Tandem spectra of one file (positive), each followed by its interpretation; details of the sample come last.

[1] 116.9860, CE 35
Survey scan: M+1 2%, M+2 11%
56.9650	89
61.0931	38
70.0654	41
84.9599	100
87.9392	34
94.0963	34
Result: Likely inorganic or metal-containing ion. This scan alone may not settle the call. Eluted at 832 s.

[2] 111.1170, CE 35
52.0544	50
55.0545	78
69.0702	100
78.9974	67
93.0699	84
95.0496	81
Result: Ion formula C8H15+; adduct and structure open. The spectrum may be mixed. Eluted at 834 s.

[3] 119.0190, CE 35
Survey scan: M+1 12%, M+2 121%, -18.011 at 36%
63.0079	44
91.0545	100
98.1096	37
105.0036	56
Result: Likely magnesium adduct ion: MgC2H7O4+. This scan alone may not settle the call. Eluted at 833 s.

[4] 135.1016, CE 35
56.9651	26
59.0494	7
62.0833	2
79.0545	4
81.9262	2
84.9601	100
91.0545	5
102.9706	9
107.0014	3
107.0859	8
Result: Ion formula probably C6H15O3+. Much of the strong signal is not assigned to this ion. The spectrum may be mixed. Eluted at 831 s.

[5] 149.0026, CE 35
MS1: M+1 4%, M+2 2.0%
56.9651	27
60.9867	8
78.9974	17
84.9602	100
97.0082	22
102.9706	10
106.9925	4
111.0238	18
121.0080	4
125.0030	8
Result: Likely calcium adduct ion: CaC5H5N2O+. Eluted at 832 s.

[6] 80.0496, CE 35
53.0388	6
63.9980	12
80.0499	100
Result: Ion formula probably C5H6N+. Eluted at 831 s.

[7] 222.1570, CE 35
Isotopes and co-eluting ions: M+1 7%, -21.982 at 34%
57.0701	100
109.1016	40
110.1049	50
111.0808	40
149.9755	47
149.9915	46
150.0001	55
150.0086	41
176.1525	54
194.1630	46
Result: Ion formula C14H21O2+; adduct and structure open. The selected precursor is its M+1 isotope peak. Eluted at 833 s.

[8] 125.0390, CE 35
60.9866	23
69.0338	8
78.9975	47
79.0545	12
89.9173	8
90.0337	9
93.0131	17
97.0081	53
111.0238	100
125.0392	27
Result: Likely aluminium adduct ion: AlC2H10O4+. Eluted at 832 s.

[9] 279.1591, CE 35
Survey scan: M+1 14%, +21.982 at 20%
57.0702	13	C4H9+
59.0494	2
72.0517	2
82.0188	2
103.0759	2
121.0286	5	C7H5O2+
149.0239	100	C8H5O3+
201.0468	4
211.2557	2
219.0577	6
Result: [M+H]+ of C16H22O4; probably Dibutyl phthalate, CCCCOC(=O)c1ccccc1C(=O)OCCCC or a near isomer. Eluted at 831 s.
Possible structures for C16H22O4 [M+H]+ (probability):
  Dibutyl phthalate, CCCCOC(=O)c1ccccc1C(=O)OCCCC (0.82)
  Diisobutyl phthalate, CC(C)COC(=O)c1ccccc1C(=O)OCC(C)C (0.06)
  something else (0.12)

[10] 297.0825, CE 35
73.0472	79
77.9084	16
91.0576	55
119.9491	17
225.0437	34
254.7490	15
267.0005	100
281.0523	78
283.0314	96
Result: Likely iron adduct ion: FeC10H25O4S+. The spectrum may be mixed. Eluted at 834 s.

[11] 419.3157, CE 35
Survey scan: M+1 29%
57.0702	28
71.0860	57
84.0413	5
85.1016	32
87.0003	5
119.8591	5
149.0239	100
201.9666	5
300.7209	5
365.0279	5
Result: Candidate ion formulas, none certain: C26H43O4+ 0.86. The first would be C26H42O4 as [M+H]+. Assuming C26H43O4+: main product ions: 149.0239 C8H5O3+, 85.1016 C6H13+, 71.0860 C5H11+, 57.0702 C4H9+. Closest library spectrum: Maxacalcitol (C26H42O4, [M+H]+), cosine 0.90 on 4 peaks; too weak to name it. Eluted at 832 s.

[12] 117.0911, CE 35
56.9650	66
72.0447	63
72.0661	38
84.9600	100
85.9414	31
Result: C6H13O2+; most likely C6H12O2 as [M+H]+. No structure assigned. Much of the strong signal is not assigned to this ion. The spectrum may be mixed. Eluted at 831 s.

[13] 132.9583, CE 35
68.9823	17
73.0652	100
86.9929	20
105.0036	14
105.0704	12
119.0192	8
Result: Not annotated. The spectrum may be mixed. Eluted at 831 s.

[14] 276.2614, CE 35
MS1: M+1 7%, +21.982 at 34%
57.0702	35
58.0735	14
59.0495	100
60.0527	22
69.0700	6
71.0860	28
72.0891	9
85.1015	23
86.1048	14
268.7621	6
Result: C16H35O3+; most likely C16H34O3 as [M+H]+. No structure assigned. The selected precursor is its M+1 isotope peak. Eluted at 830 s.

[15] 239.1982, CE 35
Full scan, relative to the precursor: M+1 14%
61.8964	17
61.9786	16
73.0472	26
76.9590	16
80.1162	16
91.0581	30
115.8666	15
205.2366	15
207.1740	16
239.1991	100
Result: Likely siloxane background ion. This scan alone may not settle the call. Eluted at 831 s.

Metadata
Species: Vibrio cholerae
Acquired on: Thermo Fusion Orbitrap
Material: bacterial cells
Strain: N16961 background
Method: rp pos
This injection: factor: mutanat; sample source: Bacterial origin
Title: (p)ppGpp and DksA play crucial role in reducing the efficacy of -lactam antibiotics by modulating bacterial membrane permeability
